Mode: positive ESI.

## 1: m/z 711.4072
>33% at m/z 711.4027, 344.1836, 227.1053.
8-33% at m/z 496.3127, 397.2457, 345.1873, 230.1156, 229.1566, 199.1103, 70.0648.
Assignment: Low-mass fragments fit 70.0648 C4H8N+. Eluted at 425 s.

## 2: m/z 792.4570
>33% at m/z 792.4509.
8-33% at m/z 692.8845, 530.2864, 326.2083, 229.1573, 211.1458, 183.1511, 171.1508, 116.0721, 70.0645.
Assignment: Low-mass fragments fit 171.1508 C9H19N2O+, 116.0721 C5H10NO2+, 70.0645 C4H8N+. Eluted at 426 s.

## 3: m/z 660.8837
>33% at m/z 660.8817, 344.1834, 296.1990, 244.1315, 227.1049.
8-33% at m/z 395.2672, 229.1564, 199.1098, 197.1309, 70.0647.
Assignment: Low-mass fragments fit 70.0647 C4H8N+. Eluted at 427 s.

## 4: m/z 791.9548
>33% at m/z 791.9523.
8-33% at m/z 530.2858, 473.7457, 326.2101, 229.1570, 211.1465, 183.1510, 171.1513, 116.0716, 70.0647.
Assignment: Low-mass fragments fit 171.1513 C9H19N2O+, 116.0716 C5H10NO2+, 70.0647 C4H8N+. Eluted at 428 s.

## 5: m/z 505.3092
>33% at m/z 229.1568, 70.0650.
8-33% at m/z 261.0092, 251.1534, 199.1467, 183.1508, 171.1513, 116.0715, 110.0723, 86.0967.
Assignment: Low-mass fragments fit 171.1513 C9H19N2O+, 116.0715 C5H10NO2+, 86.0967 C5H12N+, 70.0650 C4H8N+. Eluted at 429 s.

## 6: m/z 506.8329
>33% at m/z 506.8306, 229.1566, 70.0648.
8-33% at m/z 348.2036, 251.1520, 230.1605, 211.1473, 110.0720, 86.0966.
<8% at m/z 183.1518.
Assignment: Low-mass fragments fit 86.0966 C5H12N+, 70.0648 C4H8N+. Eluted at 430 s.

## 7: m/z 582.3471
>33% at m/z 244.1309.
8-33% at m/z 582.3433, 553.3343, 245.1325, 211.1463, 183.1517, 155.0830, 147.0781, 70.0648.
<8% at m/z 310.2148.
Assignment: Low-mass fragments fit 70.0648 C4H8N+. Eluted at 430 s.

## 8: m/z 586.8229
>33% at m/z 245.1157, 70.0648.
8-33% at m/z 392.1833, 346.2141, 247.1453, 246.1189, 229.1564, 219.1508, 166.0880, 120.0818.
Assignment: Low-mass fragments fit 120.0818 C8H10N+, 70.0648 C4H8N+. Eluted at 431 s.

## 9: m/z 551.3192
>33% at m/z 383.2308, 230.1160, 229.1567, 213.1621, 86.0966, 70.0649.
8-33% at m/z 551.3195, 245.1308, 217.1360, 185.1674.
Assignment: Low-mass fragments fit 86.0966 C5H12N+, 70.0649 C4H8N+. Eluted at 432 s.

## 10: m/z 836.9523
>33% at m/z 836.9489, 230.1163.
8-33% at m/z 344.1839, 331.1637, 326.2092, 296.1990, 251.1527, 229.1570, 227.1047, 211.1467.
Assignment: Unknown. Eluted at 433 s.

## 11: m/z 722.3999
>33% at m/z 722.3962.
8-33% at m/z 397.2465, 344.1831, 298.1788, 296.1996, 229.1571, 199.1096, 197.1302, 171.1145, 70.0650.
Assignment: Low-mass fragments fit 70.0650 C4H8N+. Eluted at 435 s.

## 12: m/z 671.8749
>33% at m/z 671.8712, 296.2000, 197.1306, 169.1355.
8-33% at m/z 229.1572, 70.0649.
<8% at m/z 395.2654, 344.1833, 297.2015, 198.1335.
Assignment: Low-mass fragments fit 169.1355 C9H17N2O+, 70.0649 C4H8N+. Eluted at 436 s.

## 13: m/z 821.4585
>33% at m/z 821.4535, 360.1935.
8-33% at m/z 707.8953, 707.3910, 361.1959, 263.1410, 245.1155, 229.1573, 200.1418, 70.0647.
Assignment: Low-mass fragments fit 70.0647 C4H8N+. Eluted at 437 s.

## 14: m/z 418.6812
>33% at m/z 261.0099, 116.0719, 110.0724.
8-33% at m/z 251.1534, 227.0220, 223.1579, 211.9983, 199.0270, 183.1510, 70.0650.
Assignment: Low-mass fragments fit 116.0719 C5H10NO2+, 70.0650 C4H8N+. Eluted at 438 s.

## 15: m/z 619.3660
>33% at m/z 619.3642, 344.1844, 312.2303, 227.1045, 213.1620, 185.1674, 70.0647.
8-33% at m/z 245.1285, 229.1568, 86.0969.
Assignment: Low-mass fragments fit 86.0969 C5H12N+, 70.0647 C4H8N+. Eluted at 440 s.

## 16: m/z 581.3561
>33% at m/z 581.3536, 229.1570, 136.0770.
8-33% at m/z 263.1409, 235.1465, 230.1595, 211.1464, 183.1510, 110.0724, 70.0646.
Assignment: Low-mass fragments fit 136.0770 C8H10NO+, 70.0646 C4H8N+. Eluted at 441 s.

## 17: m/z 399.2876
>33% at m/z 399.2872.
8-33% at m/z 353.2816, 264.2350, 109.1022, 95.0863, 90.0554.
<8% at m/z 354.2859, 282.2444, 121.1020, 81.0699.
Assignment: Precursor loses CH2O2 to 353.2816. Peaks explained: 353.2816 C20H37N2O3+, 90.0554 C3H8NO2+. Ion C21H39N2O5+, likely [M+H]+ of C21H38N2O5; structure open. Likely class: Carboxylic acids and derivatives. Estimated probability 0.75. Eluted at 444 s.

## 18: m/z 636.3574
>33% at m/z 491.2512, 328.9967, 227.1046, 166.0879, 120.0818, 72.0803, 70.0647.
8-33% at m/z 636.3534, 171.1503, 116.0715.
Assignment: Low-mass fragments fit 120.0818 C8H10N+, 116.0715 C5H10NO2+, 72.0803 C4H10N+, 70.0647 C4H8N+. Eluted at 445 s.

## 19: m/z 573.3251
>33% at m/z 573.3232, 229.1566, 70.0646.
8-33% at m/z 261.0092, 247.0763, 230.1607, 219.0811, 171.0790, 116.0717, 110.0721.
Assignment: Low-mass fragments fit 116.0717 C5H10NO2+, 70.0646 C4H8N+. Eluted at 446 s.

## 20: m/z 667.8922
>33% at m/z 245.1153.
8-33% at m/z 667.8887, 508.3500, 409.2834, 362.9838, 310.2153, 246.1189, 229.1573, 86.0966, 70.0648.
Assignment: Low-mass fragments fit 86.0966 C5H12N+, 70.0648 C4H8N+. Eluted at 446 s.

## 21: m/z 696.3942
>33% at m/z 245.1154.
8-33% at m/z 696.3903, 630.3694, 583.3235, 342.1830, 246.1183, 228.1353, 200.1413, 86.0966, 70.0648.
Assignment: Tentative composition C32H54N7O10+. This scan alone may not settle the call. Estimated probability 0.67. Eluted at 450 s.

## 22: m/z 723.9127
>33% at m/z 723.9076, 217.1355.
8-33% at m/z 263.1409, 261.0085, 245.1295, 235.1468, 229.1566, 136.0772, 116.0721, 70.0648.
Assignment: Low-mass fragments fit 136.0772 C8H10NO+, 116.0721 C5H10NO2+, 70.0648 C4H8N+. Eluted at 450 s.

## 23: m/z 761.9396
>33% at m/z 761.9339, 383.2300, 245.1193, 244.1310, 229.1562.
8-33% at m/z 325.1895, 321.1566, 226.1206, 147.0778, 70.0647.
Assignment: Low-mass fragments fit 70.0647 C4H8N+. Eluted at 454 s.

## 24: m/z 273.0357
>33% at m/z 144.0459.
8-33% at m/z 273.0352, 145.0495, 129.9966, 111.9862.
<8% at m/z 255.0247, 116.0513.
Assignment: [M+H]+ of C13H8N2O3S, probably Indolokine A5, O=C(O)c1csc(C(=O)c2c[nH]c3ccccc23)n1. Likely class: Indoles and derivatives. Estimated probability 0.74. Eluted at 454 s.
Candidates for C13H8N2O3S [M+H]+, with the chance of each: Indolokine A5, O=C(O)c1csc(C(=O)c2c[nH]c3ccccc23)n1, p=0.74; 1H-indole-3-carbonyl 1,3-thiazole-4-carboxylate, O=C(OC(=O)c1c[nH]c2ccccc12)c1cscn1, p=0.03; not listed, p=0.23

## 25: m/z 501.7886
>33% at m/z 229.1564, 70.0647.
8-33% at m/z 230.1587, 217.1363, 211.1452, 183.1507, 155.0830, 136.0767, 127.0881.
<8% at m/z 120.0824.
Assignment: Low-mass fragments fit 127.0881 C6H11N2O+, 120.0824 C8H10N+, 70.0647 C4H8N+. Eluted at 454 s.

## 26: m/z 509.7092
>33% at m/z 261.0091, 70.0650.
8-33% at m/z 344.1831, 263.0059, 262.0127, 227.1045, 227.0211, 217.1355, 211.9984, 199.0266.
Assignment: Low-mass fragments fit 70.0650 C4H8N+. Eluted at 456 s.

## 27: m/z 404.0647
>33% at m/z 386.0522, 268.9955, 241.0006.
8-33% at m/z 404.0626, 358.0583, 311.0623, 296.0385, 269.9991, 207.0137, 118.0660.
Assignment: Precursor loses H2O to 386.0522. Tentative composition C19H18NO5S2+. Estimated probability 0.66. Eluted at 459 s.

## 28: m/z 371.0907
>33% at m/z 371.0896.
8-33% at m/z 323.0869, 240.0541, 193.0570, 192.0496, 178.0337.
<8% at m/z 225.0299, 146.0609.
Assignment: Precursor loses CH4S to 323.0869, C6H10O4 to 225.0299. Formula candidates: C19H19N2O2S2+ (score 0.19, explains 100%); C15H19N2O7S+ (score 0.10, explains 100%). Eluted at 461 s.

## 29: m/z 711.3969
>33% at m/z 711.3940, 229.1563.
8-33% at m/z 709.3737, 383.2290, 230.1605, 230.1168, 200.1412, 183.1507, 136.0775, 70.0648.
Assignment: Low-mass fragments fit 136.0775 C8H10NO+, 70.0648 C4H8N+. Eluted at 465 s.

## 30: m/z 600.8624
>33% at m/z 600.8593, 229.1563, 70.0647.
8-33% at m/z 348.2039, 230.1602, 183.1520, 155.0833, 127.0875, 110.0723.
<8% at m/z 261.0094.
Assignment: Low-mass fragments fit 70.0647 C4H8N+. Eluted at 467 s.

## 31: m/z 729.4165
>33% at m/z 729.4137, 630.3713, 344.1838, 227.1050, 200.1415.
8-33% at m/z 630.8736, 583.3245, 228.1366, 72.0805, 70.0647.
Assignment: Low-mass fragments fit 72.0805 C4H10N+, 70.0647 C4H8N+. Eluted at 471 s.

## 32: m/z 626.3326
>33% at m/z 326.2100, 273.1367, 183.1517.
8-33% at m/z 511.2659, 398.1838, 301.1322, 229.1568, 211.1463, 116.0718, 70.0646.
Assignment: Assigned ions: 511.2659 C26H35N6O5+, 301.1322 C15H17N4O3+, 70.0646 C4H8N+. Ion C31H44N7O7+, likely [M+H]+ of C31H43N7O7; structure open. Estimated probability 0.75. Eluted at 472 s.

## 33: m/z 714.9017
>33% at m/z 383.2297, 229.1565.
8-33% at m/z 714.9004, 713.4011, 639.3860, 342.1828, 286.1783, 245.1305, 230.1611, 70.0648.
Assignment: Low-mass fragments fit 70.0648 C4H8N+. Eluted at 480 s.

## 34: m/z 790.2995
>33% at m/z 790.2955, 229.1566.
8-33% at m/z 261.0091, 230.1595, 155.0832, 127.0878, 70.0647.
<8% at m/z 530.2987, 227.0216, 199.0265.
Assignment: Low-mass fragments fit 127.0878 C6H11N2O+, 70.0647 C4H8N+. Eluted at 481 s.

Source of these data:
Source: Burkholderia
MS platform: impact
Preparation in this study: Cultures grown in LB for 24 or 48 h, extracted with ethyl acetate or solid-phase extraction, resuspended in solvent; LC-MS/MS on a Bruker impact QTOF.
Sample metadata: strain: Burkholderia cenocepacia J2315; medium: LB; extract: solid-phase extraction; time: 24 h
Title: Burkholderia trimethoprim LB
